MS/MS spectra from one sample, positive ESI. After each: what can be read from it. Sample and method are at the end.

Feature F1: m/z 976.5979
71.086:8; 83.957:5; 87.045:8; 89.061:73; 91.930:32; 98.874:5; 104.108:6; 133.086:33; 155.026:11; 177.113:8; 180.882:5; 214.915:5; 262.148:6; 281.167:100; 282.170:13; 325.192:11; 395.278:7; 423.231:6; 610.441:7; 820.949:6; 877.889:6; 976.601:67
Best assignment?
By mass alone: 104.108 C5H14NO+, 89.061 C4H9O2+, 87.045 C4H7O2+, 71.086 C5H11+. Commonly read as 89.061 (polyethylene glycol unit), though other structures fit. No formula scored well. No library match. Retention 187 s.

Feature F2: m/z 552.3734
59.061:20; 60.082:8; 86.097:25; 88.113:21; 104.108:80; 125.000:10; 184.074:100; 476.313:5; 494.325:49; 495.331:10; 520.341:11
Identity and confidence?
By mass alone: 104.108 C5H14NO+, 88.113 C5H14N+, 86.097 C5H12N+, 60.082 C3H10N+, 59.061 C2H7N2+. Commonly read as 104.108 (choline), though other structures fit. No formula scored well. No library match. Retention 187 s.

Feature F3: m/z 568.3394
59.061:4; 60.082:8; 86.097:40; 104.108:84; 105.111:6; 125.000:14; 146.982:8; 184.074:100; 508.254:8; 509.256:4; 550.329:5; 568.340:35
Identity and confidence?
Tentatively the lipid LPC 22:6 (C30H50NO7P, [M+H]+). Confidence 0.55. Retention 187 s.
Peak assignments: 60.082 C3H10N+ | 86.097 C5H12N+ | 104.108 C5H14NO+ | 125.000 C2H6O4P+ | 550.329 C30H49NO6P+ (H2O lost) | 568.340 C30H51NO7P+ precursor

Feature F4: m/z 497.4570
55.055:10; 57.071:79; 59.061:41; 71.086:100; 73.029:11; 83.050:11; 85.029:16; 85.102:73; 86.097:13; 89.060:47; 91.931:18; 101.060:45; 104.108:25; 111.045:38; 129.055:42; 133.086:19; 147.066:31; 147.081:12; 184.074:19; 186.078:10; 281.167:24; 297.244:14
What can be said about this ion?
By mass alone: 104.108 C5H14NO+, 89.060 C4H9O2+, 86.097 C5H12N+, 85.102 C6H13+, 85.029 C4H5O2+, 73.029 C3H5O2+, 71.086 C5H11+, 59.061 C2H7N2+, 57.071 C4H9+, 55.055 C4H7+. Commonly read as 104.108 (choline), 89.060 (polyethylene glycol unit), though other structures fit. No formula scored well. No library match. Retention 187 s.

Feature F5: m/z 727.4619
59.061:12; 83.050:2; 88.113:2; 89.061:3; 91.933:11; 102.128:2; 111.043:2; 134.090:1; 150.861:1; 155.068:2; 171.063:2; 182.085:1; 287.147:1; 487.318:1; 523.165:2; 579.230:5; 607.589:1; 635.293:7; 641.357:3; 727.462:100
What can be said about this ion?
The ion is C37H68NaO12+. This ion alone may not settle the call. Retention 188 s.

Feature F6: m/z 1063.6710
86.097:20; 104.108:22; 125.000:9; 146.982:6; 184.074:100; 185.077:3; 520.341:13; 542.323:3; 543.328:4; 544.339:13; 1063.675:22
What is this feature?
Best ion formula, uncertain: C52H100N2NaO14P2+. The selected precursor is its M+2 isotope peak. Confidence 0.59. Retention 188 s.

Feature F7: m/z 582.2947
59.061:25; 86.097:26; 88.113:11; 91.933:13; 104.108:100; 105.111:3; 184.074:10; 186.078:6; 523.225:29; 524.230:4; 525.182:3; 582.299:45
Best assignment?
Likely formula C28H50NO7P ([M+K]+, ion C28H50KNO7P+). Confidence 0.84. Retention 188 s.
Peak assignments: 86.097 C5H12N+ | 88.113 C5H14N+ | 104.108 C5H14NO+ | 186.078 C8H12NO4+ | 523.225 C25H41KO7P+ (C3H9N lost) | 582.299 C28H50KNO7P+ precursor

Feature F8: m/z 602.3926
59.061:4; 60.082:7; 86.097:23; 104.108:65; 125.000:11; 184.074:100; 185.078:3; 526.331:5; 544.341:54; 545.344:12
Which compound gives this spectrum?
By mass alone: 104.108 C5H14NO+, 86.097 C5H12N+, 60.082 C3H10N+. Commonly read as 104.108 (choline), though other structures fit. No formula scored well. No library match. Retention 188 s.

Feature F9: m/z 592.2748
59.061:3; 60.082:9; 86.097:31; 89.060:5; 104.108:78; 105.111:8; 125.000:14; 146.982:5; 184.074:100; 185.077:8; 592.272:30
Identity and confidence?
By mass alone: 104.108 C5H14NO+, 86.097 C5H12N+, 60.082 C3H10N+. Commonly read as 104.108 (choline), though other structures fit. No formula scored well. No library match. Retention 189 s.

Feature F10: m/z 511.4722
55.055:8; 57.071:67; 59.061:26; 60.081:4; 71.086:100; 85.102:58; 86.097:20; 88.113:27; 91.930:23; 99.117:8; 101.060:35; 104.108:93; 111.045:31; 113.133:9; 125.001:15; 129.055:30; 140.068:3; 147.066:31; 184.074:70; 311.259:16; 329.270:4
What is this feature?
By mass alone: 113.133 C8H17+, 104.108 C5H14NO+, 99.117 C7H15+, 88.113 C5H14N+, 86.097 C5H12N+, 85.102 C6H13+, 71.086 C5H11+, 59.061 C2H7N2+, 57.071 C4H9+, 55.055 C4H7+. Commonly read as 104.108 (choline), though other structures fit. No formula scored well. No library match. Retention 189 s.

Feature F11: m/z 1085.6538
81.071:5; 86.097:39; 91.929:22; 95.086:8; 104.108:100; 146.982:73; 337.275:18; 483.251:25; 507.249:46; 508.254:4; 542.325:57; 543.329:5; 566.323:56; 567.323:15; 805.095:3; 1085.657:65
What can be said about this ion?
Best ion formula, uncertain: C54H100N2NaO14P2+. Confidence 0.64. Retention 189 s.
Peak assignments: 81.071 C6H9+ | 86.097 C5H12N+ | 95.086 C7H11+ | 104.108 C5H14NO+ | 1085.657 C54H100N2NaO14P2+ precursor

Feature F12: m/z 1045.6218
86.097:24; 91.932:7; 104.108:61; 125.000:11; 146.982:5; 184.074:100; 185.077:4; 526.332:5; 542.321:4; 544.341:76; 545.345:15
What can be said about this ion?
By mass alone: 104.108 C5H14NO+, 86.097 C5H12N+. Commonly read as 104.108 (choline), though other structures fit. No formula scored well. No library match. Retention 189 s.

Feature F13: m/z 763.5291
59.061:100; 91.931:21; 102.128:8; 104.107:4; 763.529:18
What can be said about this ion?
Best ion formula, uncertain: C42H77NaO8P+. This ion alone may not settle the call. Some main peaks are unassigned, so the spectrum may be mixed. Retention 189 s.

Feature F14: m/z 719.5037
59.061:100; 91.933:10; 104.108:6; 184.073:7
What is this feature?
Best ion formula, uncertain: C37H71N2O11+. This ion alone may not settle the call. Confidence 0.53. Retention 191 s.
Peak assignments: 59.061 C2H7N2+ | 104.108 C5H14NO+

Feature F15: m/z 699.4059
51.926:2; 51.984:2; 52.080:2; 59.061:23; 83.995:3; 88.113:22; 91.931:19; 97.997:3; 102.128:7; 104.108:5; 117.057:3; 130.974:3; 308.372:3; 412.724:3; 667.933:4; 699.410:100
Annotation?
Best ion formula, uncertain: C35H64KO11+. This ion alone may not settle the call. Retention 191 s.

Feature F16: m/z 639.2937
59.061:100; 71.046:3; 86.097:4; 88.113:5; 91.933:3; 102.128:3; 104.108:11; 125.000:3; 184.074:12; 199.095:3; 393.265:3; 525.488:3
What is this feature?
By mass alone: 104.108 C5H14NO+, 88.113 C5H14N+, 59.061 C2H7N2+. No formula scored well. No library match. Retention 191 s.

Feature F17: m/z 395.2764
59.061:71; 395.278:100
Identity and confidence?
The ion is C21H40NaO5+. This ion alone may not settle the call. Retention 192 s.

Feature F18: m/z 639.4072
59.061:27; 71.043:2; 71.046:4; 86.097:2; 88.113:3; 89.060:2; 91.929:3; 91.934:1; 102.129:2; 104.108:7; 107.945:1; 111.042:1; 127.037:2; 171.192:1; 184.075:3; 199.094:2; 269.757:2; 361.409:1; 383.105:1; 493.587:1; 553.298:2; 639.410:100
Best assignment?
Best ion formula, uncertain: C33H60NaO10+. This ion alone may not settle the call. Retention 192 s.

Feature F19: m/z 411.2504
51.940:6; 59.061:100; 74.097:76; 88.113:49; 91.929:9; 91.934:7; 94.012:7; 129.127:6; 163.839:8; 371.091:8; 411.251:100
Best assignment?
Best ion formula, uncertain: C21H40KO5+. This ion alone may not settle the call. Some main peaks are unassigned, so the spectrum may be mixed. Retention 192 s.

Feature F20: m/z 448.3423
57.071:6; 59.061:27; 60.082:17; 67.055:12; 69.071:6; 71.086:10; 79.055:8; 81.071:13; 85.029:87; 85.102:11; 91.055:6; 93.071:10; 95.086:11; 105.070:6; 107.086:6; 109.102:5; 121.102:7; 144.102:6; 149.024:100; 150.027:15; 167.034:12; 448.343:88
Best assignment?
Best ion formula, uncertain: C27H46NO4+. Confidence 0.71. Retention 193 s.
Peak assignments: 57.071 C4H9+ | 60.082 C3H10N+ | 67.055 C5H7+ | 69.071 C5H9+ | 71.086 C5H11+ | 79.055 C6H7+ | 81.071 C6H9+ | 85.029 C4H5O2+ | 85.102 C6H13+ | 91.055 C7H7+ | 93.071 C7H9+ | 95.086 C7H11+ | 105.070 C8H9+ | 107.086 C8H11+ | 109.102 C8H13+ | 121.102 C9H13+ | 144.102 C7H14NO2+ | 149.024 C8H5O3+ | 167.034 C8H7O4+ | 448.343 C27H46NO4+ precursor

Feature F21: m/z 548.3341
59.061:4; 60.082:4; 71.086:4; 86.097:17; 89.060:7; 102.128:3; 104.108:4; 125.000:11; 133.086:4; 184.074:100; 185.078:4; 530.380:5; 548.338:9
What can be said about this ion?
Best ion formula, uncertain: C27H51NO8P+. A better scan would help confirm this. Confidence 0.90. Retention 193 s.
Peak assignments: 86.097 C5H12N+ | 125.000 C2H6O4P+ | 548.338 C27H51NO8P+ precursor

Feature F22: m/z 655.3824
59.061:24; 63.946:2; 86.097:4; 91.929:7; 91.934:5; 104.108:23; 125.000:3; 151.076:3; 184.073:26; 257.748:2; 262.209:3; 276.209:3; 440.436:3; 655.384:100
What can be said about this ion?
By mass alone: 104.108 C5H14NO+, 86.097 C5H12N+, 59.061 C2H7N2+. Commonly read as 104.108 (choline), though other structures fit. No formula scored well. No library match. Retention 194 s.

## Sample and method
Organism or sample type: Homo sapiens
Mass spectrometer: Q-Exactive
Preparation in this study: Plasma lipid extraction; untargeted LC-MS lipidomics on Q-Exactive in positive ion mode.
Method: positive mode LC-MS, Q-Exactive
Clinical group: normal control
Material: plasma
Title: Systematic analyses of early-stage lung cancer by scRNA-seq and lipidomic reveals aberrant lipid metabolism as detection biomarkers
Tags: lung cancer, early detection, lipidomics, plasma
